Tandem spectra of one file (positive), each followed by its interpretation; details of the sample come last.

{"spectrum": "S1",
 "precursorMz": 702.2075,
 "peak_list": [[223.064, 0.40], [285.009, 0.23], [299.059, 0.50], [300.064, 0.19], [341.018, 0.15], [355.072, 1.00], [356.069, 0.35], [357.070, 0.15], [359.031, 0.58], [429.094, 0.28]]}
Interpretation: Reads as siloxane background ion. Confidence 0.95. Retention time: 12.6 min.

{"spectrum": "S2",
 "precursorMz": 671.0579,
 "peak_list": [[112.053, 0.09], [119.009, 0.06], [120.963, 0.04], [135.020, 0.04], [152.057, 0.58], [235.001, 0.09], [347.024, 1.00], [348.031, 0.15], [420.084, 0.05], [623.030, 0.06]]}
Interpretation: No confident formula. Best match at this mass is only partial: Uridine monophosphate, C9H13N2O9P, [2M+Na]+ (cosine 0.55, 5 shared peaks). Retention time: 16.6 min.

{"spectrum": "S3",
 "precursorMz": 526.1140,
 "peak_list": [[120.080, 0.24, "C8H10N+"], [135.032, 0.16], [136.076, 0.16], [152.056, 1.00], [153.063, 0.10], [195.075, 0.11], [213.014, 0.13], [283.134, 0.09], [297.024, 0.08], [314.110, 0.16]]}
Interpretation: Likely formula C16H24N5O13P ([M+H]+, ion C16H25N5O13P+). Class: Purine nucleotides. This scan alone may not settle the call. Confidence 0.74. Retention time: 18.4 min.

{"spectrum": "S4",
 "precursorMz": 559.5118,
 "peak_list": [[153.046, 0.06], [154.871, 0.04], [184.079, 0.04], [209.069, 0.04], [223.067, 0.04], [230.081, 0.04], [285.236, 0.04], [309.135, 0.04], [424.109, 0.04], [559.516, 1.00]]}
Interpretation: Ion formula probably C34H68N2NaO2+. This ion alone may not settle the call. Retention time: 12.8 min.

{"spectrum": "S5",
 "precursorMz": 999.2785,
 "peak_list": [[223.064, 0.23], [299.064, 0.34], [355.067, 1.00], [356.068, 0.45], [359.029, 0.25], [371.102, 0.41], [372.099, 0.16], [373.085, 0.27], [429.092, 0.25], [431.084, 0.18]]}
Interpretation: Reads as siloxane background ion. Confidence 0.95. Retention time: 13.5 min.

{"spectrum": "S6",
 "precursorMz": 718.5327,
 "peak_list": [[121.100, 0.09, "C9H13+"], [212.102, 0.12], [313.265, 0.10], [563.498, 0.22], [564.504, 0.18], [575.510, 0.45], [576.505, 0.28], [577.519, 1.00, "C37H69O4+"], [578.524, 0.37], [579.531, 0.11]]}
Interpretation: Likely formula C39H76NO8P ([M+H]+, ion C39H77NO8P+). Class: Glycerophospholipids. Confidence 0.76. Retention time: 11.6 min.

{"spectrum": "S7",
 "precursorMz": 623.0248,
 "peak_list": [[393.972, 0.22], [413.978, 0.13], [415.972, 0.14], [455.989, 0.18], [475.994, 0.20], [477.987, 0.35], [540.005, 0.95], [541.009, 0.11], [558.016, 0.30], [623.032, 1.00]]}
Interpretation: Reads as inorganic or metal-containing ion. Confidence 0.80. Retention time: 20.7 min.

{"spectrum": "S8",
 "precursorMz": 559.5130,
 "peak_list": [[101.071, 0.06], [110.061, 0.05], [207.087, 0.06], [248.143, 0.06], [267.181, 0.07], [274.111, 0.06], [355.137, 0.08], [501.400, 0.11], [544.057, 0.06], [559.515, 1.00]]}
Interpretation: Ion formula probably C34H68N2NaO2+. This ion alone may not settle the call. Retention time: 12.7 min.

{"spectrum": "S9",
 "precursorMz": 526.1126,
 "peak_list": [[115.041, 0.08], [136.031, 0.06], [152.057, 1.00], [153.039, 0.11], [153.062, 0.09], [173.120, 0.05], [194.062, 0.07, "C13H8NO+"], [213.017, 0.27], [314.100, 0.06], [357.059, 0.05]]}
Interpretation: Ion formula probably C16H25N5O13P+. This scan alone may not settle the call. Confidence 0.51. Retention time: 18.5 min.

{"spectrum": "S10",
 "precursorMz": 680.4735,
 "peak_list": [[439.209, 0.17], [495.266, 0.78, "C30H40O4P+"], [496.268, 0.36], [551.329, 1.00, "C34H48O4P+"], [552.330, 0.42], [607.394, 0.65, "C38H56O4P+ (C4H11N lost)"], [608.393, 0.44, "C37H55NO4P+ (C5H12 lost)"], [663.460, 0.45, "C42H64O4P+ (NH3 lost)"], [664.454, 0.28, "C41H63NO4P+ (CH4 lost)"], [665.455, 0.07]]}
Interpretation: Ion formula probably C42H67NO4P+. Class: Organic phosphoric acids and derivatives. Confidence 0.86. Retention time: 13.4 min.

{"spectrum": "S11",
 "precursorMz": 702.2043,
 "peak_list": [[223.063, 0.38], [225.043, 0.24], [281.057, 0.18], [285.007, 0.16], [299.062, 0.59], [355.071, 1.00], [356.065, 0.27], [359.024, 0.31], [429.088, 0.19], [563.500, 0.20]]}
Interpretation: Reads as siloxane background ion. This scan alone may not settle the call. Confidence 0.88. Retention time: 12.5 min.

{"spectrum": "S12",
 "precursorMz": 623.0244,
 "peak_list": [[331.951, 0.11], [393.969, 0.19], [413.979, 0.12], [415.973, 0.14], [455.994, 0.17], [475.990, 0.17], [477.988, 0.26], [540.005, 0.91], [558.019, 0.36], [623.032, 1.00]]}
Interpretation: Reads as inorganic or metal-containing ion. Confidence 0.80. Retention time: 14.3 min.

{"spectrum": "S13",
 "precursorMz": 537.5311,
 "peak_list": [[225.047, 0.03], [271.114, 0.03], [281.293, 0.12, "C18H37N2+"], [282.280, 1.00, "C18H36NO+"], [283.288, 0.17], [299.302, 0.10], [300.311, 0.02], [305.018, 0.02], [310.300, 0.03], [461.275, 0.04]]}
Interpretation: Tentatively N-[2-(hexadecanoylamino)ethyl]hexadecanamide, CCCCCCCCCCCCCCCC(=O)NCCNC(=O)CCCCCCCCCCCCCCC or a related isomer (C34H68N2O2, [M+H]+). Class: Fatty Acyls. Confidence 0.64. Retention time: 12.6 min.
Structure candidates for C34H68N2O2 [M+H]+, most likely first: N-[2-(hexadecanoylamino)ethyl]hexadecanamide, CCCCCCCCCCCCCCCC(=O)NCCNC(=O)CCCCCCCCCCCCCCC, p=0.64; none of these, p=0.36

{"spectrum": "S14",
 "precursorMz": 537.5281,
 "peak_list": [[267.032, 0.03], [277.144, 0.02], [281.296, 0.11, "C18H37N2+"], [282.278, 1.00, "C18H36NO+"], [283.280, 0.12], [284.289, 0.03], [285.044, 0.03], [299.307, 0.10, "C18H39N2O+"], [300.312, 0.03], [462.273, 0.03]]}
Interpretation: Tentatively N-[2-(hexadecanoylamino)ethyl]hexadecanamide, CCCCCCCCCCCCCCCC(=O)NCCNC(=O)CCCCCCCCCCCCCCC or a related isomer (C34H68N2O2, [M+H]+). Class: Fatty Acyls. Confidence 0.64. Retention time: 13.1 min.
Structure candidates for C34H68N2O2 [M+H]+, most likely first: N-[2-(hexadecanoylamino)ethyl]hexadecanamide, CCCCCCCCCCCCCCCC(=O)NCCNC(=O)CCCCCCCCCCCCCCC, p=0.64; none of these, p=0.36

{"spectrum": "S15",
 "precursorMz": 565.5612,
 "peak_list": [[281.299, 0.17], [282.280, 0.55, "C18H36NO+"], [283.279, 0.09], [299.310, 0.13], [309.329, 0.09, "C20H41N2+"], [310.312, 1.00, "C20H40NO+"], [311.311, 0.19], [327.339, 0.11, "C20H43N2O+"], [328.349, 0.09], [477.202, 0.07]]}
Interpretation: Tentatively N-[2-(hexadecanoylamino)ethyl]octadecanamide, CCCCCCCCCCCCCCCCCC(=O)NCCNC(=O)CCCCCCCCCCCCCCC or a related isomer (C36H72N2O2, [M+H]+). This scan alone may not settle the call. Confidence 0.67. Retention time: 11.5 min.
Structure candidates for C36H72N2O2 [M+H]+, most likely first: N-[2-(hexadecanoylamino)ethyl]octadecanamide, CCCCCCCCCCCCCCCCCC(=O)NCCNC(=O)CCCCCCCCCCCCCCC, p=0.67; none of these, p=0.33

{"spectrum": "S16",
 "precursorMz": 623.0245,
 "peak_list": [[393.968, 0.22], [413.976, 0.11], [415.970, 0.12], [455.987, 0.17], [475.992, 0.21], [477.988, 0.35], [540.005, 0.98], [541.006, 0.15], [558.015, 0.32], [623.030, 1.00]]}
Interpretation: Reads as inorganic or metal-containing ion. Confidence 0.80. Retention time: 20.7 min.

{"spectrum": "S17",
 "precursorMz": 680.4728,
 "peak_list": [[439.203, 0.19, "C26H32O4P+"], [495.265, 0.92, "C30H40O4P+"], [496.267, 0.29], [551.328, 1.00, "C34H48O4P+"], [552.333, 0.44], [553.336, 0.09], [607.391, 0.83, "C38H56O4P+ (C4H11N lost)"], [608.394, 0.30], [663.456, 0.38, "C42H64O4P+ (NH3 lost)"], [664.461, 0.24]]}
Interpretation: [M+NH4]+ of C42H63O4P, probably Tris(2,4-di-tert-butylphenyl)phosphate, CC(C)(C)c1ccc(OP(=O)(Oc2ccc(C(C)(C)C)cc2C(C)(C)C)Oc2ccc(C(C)(C)C)cc2C(C)(C)C)c(C(C)(C)C)c1. Class: Organic phosphoric acids and derivatives. Confidence 0.79. Retention time: 13.4 min.
Structure candidates for C42H63O4P [M+NH4]+, most likely first: Tris(2,4-di-tert-butylphenyl)phosphate, CC(C)(C)c1ccc(OP(=O)(Oc2ccc(C(C)(C)C)cc2C(C)(C)C)Oc2ccc(C(C)(C)C)cc2C(C)(C)C)c(C(C)(C)C)c1, p=0.79; none of these, p=0.21

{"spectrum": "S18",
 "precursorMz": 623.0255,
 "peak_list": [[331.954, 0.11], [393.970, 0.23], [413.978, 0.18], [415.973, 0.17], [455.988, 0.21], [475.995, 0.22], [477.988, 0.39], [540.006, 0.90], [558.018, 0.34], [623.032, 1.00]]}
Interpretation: Reads as inorganic or metal-containing ion. Confidence 0.80. Retention time: 14.5 min.

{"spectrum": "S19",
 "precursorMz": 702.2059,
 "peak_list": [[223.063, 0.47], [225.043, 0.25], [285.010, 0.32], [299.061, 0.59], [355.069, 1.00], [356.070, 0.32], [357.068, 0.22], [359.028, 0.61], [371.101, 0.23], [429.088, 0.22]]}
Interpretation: Reads as siloxane background ion. Confidence 0.95. Retention time: 12.9 min.

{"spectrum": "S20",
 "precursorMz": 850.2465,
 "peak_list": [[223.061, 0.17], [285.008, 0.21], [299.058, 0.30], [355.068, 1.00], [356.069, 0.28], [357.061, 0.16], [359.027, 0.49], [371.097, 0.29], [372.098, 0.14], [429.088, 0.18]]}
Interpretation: Reads as siloxane background ion. Confidence 0.95. Retention time: 14.0 min.

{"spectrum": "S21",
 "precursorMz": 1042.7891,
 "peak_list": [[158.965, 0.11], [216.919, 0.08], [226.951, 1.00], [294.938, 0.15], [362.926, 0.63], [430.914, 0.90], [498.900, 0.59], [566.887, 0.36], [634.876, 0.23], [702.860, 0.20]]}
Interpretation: Probably not a sample metabolite as such: salt cluster ion, C15H13O28F3Na15+. Confidence 0.95. Retention time: 20.3 min.

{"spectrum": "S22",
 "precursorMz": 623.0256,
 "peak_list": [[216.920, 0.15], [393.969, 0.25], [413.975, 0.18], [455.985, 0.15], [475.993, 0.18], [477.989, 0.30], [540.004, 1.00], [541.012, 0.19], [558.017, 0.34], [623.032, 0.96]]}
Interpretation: Reads as inorganic or metal-containing ion. Confidence 0.80. Retention time: 20.5 min.

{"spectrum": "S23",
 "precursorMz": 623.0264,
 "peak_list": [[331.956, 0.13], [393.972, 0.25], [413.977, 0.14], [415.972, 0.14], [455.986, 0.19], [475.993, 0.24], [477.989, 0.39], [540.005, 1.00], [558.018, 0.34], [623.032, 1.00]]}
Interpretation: Reads as inorganic or metal-containing ion. Confidence 0.80. Retention time: 19.8 min.

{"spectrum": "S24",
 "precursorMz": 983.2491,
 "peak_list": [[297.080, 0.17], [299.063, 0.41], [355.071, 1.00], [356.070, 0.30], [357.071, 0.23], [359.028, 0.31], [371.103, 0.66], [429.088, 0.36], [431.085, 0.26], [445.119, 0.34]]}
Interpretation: Reads as siloxane background ion. This scan alone may not settle the call. Confidence 0.82. Retention time: 14.0 min.

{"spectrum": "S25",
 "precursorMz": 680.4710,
 "peak_list": [[439.205, 0.24, "C26H32O4P+"], [495.266, 1.00, "C30H40O4P+"], [496.275, 0.39], [551.327, 0.66, "C34H48O4P+"], [552.338, 0.23], [607.387, 0.79, "C38H56O4P+ (C4H11N lost)"], [608.394, 0.24], [663.454, 0.48, "C42H64O4P+ (NH3 lost)"], [664.467, 0.31], [665.474, 0.07]]}
Interpretation: [M+NH4]+ of C42H63O4P, probably Tris(2,4-di-tert-butylphenyl)phosphate, CC(C)(C)c1ccc(OP(=O)(Oc2ccc(C(C)(C)C)cc2C(C)(C)C)Oc2ccc(C(C)(C)C)cc2C(C)(C)C)c(C(C)(C)C)c1. Confidence 0.71. Retention time: 12.8 min.
Structure candidates for C42H63O4P [M+NH4]+, most likely first: Tris(2,4-di-tert-butylphenyl)phosphate, CC(C)(C)c1ccc(OP(=O)(Oc2ccc(C(C)(C)C)cc2C(C)(C)C)Oc2ccc(C(C)(C)C)cc2C(C)(C)C)c(C(C)(C)C)c1, p=0.71; none of these, p=0.29

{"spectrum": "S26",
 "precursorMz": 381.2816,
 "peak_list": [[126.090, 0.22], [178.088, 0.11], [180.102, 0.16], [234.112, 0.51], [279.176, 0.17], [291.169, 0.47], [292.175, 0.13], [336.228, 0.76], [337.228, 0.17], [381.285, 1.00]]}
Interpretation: Ion formula probably C20H37N4O3+. This scan alone may not settle the call. Retention time: 20.4 min.

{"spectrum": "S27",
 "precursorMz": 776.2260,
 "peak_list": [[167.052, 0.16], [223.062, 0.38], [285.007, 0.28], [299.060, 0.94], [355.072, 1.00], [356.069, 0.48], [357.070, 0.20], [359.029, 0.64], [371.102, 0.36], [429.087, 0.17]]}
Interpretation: Reads as siloxane background ion. Confidence 0.95. Retention time: 12.6 min.

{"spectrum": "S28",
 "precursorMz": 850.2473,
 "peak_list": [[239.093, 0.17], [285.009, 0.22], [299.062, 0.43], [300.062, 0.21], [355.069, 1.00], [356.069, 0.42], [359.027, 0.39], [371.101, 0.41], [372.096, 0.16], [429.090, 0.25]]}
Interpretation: Reads as siloxane background ion. Confidence 0.95. Retention time: 13.4 min.

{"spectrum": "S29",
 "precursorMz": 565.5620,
 "peak_list": [[281.292, 0.18, "C18H37N2+"], [282.281, 1.00, "C18H36NO+"], [283.288, 0.20], [299.311, 0.16], [300.308, 0.09], [309.327, 0.15, "C20H41N2+"], [310.311, 0.78, "C20H40NO+"], [311.313, 0.28], [327.335, 0.25, "C20H43N2O+"], [565.569, 0.11, "C36H73N2O2+ precursor"]]}
Interpretation: Tentatively N-[2-(hexadecanoylamino)ethyl]octadecanamide, CCCCCCCCCCCCCCCCCC(=O)NCCNC(=O)CCCCCCCCCCCCCCC or a related isomer (C36H72N2O2, [M+H]+). This scan alone may not settle the call. Confidence 0.67. Retention time: 13.2 min.
Structure candidates for C36H72N2O2 [M+H]+, most likely first: N-[2-(hexadecanoylamino)ethyl]octadecanamide, CCCCCCCCCCCCCCCCCC(=O)NCCNC(=O)CCCCCCCCCCCCCCC, p=0.67; none of these, p=0.33

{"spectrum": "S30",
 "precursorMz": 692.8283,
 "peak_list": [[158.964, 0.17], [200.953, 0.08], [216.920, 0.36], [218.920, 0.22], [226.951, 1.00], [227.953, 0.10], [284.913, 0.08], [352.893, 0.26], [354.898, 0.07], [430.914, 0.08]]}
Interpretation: Reads as inorganic or metal-containing ion. This scan alone may not settle the call. Confidence 0.78. Retention time: 20.4 min.

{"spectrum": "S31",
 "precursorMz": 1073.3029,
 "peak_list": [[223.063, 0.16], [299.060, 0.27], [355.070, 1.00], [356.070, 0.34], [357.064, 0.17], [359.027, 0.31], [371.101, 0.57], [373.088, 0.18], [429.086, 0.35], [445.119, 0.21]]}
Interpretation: Reads as siloxane background ion. Confidence 0.95. Retention time: 12.4 min.

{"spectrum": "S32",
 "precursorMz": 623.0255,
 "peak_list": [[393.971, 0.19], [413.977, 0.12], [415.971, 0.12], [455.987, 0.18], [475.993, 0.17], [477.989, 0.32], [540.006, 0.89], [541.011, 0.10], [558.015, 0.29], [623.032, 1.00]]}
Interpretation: Reads as inorganic or metal-containing ion. Confidence 0.80. Retention time: 14.5 min.

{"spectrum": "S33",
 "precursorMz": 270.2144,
 "peak_list": [[140.108, 0.24, "C8H14NO+"], [144.044, 0.14], [168.100, 0.39, "C9H14NO2+"], [207.150, 0.13, "C12H19N2O+ (C2H9NO lost)"], [224.106, 0.09], [225.159, 1.00, "C12H21N2O2+ (C2H7N lost)"], [226.143, 0.23], [226.167, 0.12], [239.104, 0.10], [270.215, 0.15, "C14H28N3O2+ precursor"]]}
Interpretation: Ion formula probably C14H28N3O2+. Confidence 0.68. Retention time: 12.6 min.

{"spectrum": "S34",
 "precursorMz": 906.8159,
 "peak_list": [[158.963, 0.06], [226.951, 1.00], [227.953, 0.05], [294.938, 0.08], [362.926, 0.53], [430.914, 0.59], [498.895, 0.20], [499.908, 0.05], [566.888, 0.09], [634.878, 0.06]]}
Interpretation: Probably not a sample metabolite as such: salt cluster ion, C13H13O26Na14+. Confidence 0.90. Retention time: 20.3 min.

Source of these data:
Study organism: Colostethus panamansis
Instrument: maXis
Sample: extract: ethyl acetate; medium: R2A broth; setting: ventral skin
Title: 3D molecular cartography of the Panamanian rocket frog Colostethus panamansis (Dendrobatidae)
